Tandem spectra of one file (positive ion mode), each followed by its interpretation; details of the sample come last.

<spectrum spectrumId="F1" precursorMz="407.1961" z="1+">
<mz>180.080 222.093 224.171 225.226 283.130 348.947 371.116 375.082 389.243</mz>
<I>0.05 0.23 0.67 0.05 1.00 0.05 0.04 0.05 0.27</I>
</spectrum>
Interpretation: Tentative composition C24H27N2O4+. Retention 3.3 min.

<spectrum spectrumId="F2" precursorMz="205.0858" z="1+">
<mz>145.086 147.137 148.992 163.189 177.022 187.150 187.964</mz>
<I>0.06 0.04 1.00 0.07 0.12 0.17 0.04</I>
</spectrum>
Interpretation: Tentative composition C12H13O3+. This scan alone may not settle the call. Much of the strong signal is not assigned to this ion. Retention 3.4 min.

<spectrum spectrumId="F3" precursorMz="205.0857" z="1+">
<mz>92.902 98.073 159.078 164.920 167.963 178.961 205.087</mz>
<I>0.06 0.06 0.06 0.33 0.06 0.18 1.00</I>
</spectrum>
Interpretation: Tentative composition C12H13O3+. This scan alone may not settle the call. Retention 3.5 min.

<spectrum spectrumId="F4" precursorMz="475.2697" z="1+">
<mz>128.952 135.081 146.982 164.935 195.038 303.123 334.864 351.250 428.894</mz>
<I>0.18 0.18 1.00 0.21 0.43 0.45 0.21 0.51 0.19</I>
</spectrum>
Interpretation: Tentative composition C28H35N4O3+. This scan alone may not settle the call. Retention 3.6 min.

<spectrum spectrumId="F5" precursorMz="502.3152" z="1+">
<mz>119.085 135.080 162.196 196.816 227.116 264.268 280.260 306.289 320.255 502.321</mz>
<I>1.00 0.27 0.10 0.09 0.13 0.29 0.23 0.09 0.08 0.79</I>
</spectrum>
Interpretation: By mass alone: 135.080 C9H11O+, 119.085 C9H11+. No formula scored well. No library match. Retention 3.7 min.

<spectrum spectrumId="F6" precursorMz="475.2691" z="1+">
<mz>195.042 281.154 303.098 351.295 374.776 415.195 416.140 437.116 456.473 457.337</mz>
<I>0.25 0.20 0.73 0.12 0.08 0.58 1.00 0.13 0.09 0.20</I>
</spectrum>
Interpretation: Tentative composition C28H35N4O3+. This scan alone may not settle the call. Much of the strong signal is not assigned to this ion. Retention 3.8 min.

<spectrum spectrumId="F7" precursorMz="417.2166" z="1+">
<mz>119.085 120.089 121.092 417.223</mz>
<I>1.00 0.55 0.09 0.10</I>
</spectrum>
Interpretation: By mass alone: 119.085 C9H11+. Ranked ion formulas (unconfirmed): C26H29N2O3+, score 0.34. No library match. Retention 3.8 min.

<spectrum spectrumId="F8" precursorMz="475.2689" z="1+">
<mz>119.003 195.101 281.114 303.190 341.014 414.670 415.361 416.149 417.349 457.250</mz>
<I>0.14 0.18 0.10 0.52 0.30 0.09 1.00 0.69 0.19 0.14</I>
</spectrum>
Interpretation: Tentative composition C28H35N4O3+. This scan alone may not settle the call. Much of the strong signal is not assigned to this ion. Retention 4.0 min.

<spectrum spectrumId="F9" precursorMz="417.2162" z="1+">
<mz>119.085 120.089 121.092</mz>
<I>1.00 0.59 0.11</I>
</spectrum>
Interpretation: By mass alone: 119.085 C9H11+. Ranked ion formulas (unconfirmed): C26H29N2O3+, score 0.73. If right, neutral C26H28N2O3, [M+H]+. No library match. Retention 4.0 min.

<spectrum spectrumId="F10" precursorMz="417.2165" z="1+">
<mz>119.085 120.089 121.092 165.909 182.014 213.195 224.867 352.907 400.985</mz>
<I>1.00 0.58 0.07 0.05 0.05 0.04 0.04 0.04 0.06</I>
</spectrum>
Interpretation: By mass alone: 119.085 C9H11+. Ranked ion formulas (unconfirmed): C26H29N2O3+, score 0.51. If right, neutral C26H28N2O3, [M+H]+. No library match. Retention 4.2 min.

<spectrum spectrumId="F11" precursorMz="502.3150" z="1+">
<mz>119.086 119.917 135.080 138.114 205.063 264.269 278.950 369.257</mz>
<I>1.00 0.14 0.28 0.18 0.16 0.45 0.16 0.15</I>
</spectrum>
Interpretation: By mass alone: 135.080 C9H11O+, 119.086 C9H11+. No formula scored well. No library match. Retention 4.2 min.

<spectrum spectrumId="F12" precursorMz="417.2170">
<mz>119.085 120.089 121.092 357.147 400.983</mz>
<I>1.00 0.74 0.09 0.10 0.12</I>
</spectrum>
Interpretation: By mass alone: 119.085 C9H11+. Ranked ion formulas (unconfirmed): C26H29N2O3+, score 0.18. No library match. Retention 4.5 min.

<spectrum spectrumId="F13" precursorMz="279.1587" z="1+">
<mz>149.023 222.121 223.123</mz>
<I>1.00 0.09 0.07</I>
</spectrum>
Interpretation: C16H23O4+; most likely C16H22O4 as [M+H]+. No structure assigned. Class: Benzene and substituted derivatives. Retention 4.5 min.
Peak assignments: 149.023 C8H5O3+
Candidates for C16H22O4 [M+H]+, with the chance of each: Dibutyl phthalate, CCCCOC(=O)c1ccccc1C(=O)OCCCC, p=29% | Diisobutyl phthalate, CC(C)COC(=O)c1ccccc1C(=O)OCC(C)C, p=6% | Octyl hydrogen phthalate, CCCCCCCCOC(=O)c1ccccc1C(=O)O, p=4% | something else, p=61%

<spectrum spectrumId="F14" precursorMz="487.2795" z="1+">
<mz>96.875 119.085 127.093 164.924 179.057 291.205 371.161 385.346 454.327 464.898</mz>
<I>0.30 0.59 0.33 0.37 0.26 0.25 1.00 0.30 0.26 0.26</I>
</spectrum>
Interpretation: By mass alone: 119.085 C9H11+. No formula scored well. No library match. Retention 4.7 min.

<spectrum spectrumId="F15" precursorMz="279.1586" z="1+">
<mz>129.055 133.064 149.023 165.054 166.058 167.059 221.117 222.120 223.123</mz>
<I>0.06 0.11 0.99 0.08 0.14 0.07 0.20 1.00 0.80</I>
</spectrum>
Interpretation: C16H23O4+; most likely C16H22O4 as [M+H]+. No structure assigned. Retention 4.8 min.

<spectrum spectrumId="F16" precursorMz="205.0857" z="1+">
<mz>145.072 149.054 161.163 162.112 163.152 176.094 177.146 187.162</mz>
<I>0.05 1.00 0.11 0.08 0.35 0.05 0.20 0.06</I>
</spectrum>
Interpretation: Tentative composition C12H13O3+. This scan alone may not settle the call. Much of the strong signal is not assigned to this ion. Retention 5.0 min.

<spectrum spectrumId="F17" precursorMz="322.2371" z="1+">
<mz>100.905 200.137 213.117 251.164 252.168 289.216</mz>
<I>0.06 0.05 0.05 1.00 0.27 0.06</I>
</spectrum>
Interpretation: Tentative composition C19H32NO3+. Retention 5.2 min.
Peak assignments: 251.164 C15H23O3+ loss of C4H9N

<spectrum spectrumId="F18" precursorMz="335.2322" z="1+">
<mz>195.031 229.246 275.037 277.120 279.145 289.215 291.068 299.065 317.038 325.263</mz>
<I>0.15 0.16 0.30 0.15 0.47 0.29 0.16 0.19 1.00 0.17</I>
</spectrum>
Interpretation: Tentative composition C19H31N2O3+. This scan alone may not settle the call. Much of the strong signal is not assigned to this ion. Retention 5.3 min.

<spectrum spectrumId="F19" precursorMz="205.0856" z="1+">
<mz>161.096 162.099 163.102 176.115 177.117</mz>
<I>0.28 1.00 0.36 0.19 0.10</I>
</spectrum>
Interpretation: Tentative composition C12H13O3+. This scan alone may not settle the call. Retention 5.3 min.

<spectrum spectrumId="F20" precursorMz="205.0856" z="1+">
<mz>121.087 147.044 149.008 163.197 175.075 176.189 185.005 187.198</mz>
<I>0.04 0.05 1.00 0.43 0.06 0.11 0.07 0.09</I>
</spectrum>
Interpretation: Tentative composition C12H13O3+. This scan alone may not settle the call. Much of the strong signal is not assigned to this ion. Retention 5.3 min.

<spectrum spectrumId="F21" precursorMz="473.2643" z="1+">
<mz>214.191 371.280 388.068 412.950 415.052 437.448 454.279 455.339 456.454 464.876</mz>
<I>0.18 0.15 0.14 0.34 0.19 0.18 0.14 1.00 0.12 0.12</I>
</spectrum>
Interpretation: Tentative composition C26H37N2O6+. This scan alone may not settle the call. Much of the strong signal is not assigned to this ion. Retention 5.3 min.

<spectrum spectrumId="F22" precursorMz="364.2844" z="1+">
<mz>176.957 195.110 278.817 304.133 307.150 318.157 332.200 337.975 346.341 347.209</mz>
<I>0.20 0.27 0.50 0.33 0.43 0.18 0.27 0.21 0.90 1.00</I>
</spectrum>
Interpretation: Tentative composition C22H38NO3+. This scan alone may not settle the call. Much of the strong signal is not assigned to this ion. Retention 5.4 min.

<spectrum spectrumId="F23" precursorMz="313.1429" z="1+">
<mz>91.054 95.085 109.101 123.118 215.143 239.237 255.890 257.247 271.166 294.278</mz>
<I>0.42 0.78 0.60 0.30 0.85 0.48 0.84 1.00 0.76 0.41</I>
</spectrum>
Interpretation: Ion formula C19H21O4+; adduct and structure open. This scan alone may not settle the call. Retention 5.7 min.

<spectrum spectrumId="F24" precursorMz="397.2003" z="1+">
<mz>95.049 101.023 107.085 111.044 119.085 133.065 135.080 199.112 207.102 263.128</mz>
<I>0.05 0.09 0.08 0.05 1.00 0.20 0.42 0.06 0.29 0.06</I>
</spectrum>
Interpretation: Tentative composition C24H29O5+. Retention 5.8 min.
Peak assignments: 95.049 C6H7O+ | 101.023 C4H5O3+ | 107.085 C8H11+ | 111.044 C6H7O2+ | 119.085 C9H11+ | 133.065 C9H9O+ | 135.080 C9H11O+ | 199.112 C14H15O+ | 207.102 C12H15O3+ | 263.128 C15H19O4+
Candidates for C24H30O6 [M+H-H2O]+, with the chance of each: Dimethyldibenzylidene sorbitol, Cc1ccc(C2OC3COC(c4ccc(C)c(C)c4)OC3C(C(O)CO)O2)cc1C, p=10% | Cc1cc(C)cc(C2OC3COC(c4cc(C)cc(C)c4)OC3C(C(O)CO)O2)c1, p=3% | something else, p=87%

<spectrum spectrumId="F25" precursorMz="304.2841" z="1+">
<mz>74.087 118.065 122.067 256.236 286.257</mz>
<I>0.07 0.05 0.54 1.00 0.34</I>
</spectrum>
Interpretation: Tentative composition C17H38NO3+. This scan alone may not settle the call. Much of the strong signal is not assigned to this ion. Retention 5.8 min.

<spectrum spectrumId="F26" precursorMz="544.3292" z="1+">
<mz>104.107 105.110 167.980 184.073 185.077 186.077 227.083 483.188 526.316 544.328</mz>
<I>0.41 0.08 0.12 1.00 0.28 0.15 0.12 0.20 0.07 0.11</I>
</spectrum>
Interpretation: Likely the lipid LPC 20:5 (C28H48NO7P, [M+H]+). The selected precursor is its M+2 isotope peak. Retention 5.9 min.

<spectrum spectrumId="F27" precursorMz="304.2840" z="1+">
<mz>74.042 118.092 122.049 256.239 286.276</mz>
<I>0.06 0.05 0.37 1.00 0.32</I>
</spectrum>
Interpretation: Tentative composition C17H38NO3+. Retention 6.0 min.

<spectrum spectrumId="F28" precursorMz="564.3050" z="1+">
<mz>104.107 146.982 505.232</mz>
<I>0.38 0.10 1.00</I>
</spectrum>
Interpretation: Likely the lipid LPC 20:5 (C28H48NO7P, [M+Na]+). Retention 6.0 min.
Peak assignments: 104.107 C5H14NO+ | 146.982 C2H5NaO4P+ | 505.232 C25H39NaO7P+ loss of C3H9N

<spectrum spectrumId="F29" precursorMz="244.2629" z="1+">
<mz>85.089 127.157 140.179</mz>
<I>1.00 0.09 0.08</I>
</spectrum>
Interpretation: C15H34NO+; most likely C15H33NO as [M+H]+. No structure assigned. This scan alone may not settle the call. Retention 6.2 min.

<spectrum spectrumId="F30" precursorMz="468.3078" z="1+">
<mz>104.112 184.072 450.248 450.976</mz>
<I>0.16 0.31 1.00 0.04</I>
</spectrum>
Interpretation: Tentative composition C22H47NO7P+. Much of the strong signal is not assigned to this ion. Retention 6.2 min.

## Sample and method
Organism or sample type: Homo sapiens
This injection: material: plasma; extract: modified Folch chloroform/methanol; method: LC-MS positive mode, Orbitrap Velos, CSH column
Study: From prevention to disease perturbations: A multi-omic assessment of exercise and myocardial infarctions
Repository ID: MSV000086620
